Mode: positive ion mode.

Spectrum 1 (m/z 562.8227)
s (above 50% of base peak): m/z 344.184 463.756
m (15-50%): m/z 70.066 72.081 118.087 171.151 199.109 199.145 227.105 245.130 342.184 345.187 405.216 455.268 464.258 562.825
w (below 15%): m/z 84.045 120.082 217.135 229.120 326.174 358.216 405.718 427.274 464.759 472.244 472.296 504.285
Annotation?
Small ions: 72.081 C4H10N+, 70.066 C4H8N+. Often a marker: 70.066 (proline immonium); isomers are possible. Formula: undetermined. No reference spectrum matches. It comes off at 359 s.

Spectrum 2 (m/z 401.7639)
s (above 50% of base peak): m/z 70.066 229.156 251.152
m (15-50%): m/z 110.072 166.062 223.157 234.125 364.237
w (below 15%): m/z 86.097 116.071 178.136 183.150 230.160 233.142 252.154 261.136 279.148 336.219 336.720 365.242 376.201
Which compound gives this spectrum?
Small ions: 86.097 C5H12N+, 70.066 C4H8N+. Often a marker: 70.066 (proline immonium); isomers are possible. Formula: undetermined. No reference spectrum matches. It comes off at 359 s.

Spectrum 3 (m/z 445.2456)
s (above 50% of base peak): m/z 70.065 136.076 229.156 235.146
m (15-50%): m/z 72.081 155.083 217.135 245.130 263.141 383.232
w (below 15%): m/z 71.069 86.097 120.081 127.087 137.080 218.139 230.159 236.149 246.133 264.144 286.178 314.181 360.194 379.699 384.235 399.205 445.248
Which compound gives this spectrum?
Small ions: 72.081 C4H10N+, 70.065 C4H8N+. Often a marker: 70.065 (proline immonium); isomers are possible. Formula: undetermined. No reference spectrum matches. It comes off at 359 s.

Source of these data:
Source: Burkholderia
Mass spectrometer: impact
Genotype: hmgA variant
Medium: LB
Strain: Burkholderia cenocepacia J2315
Extract: solid-phase extraction
Project: Burkholderia trimethoprim LB
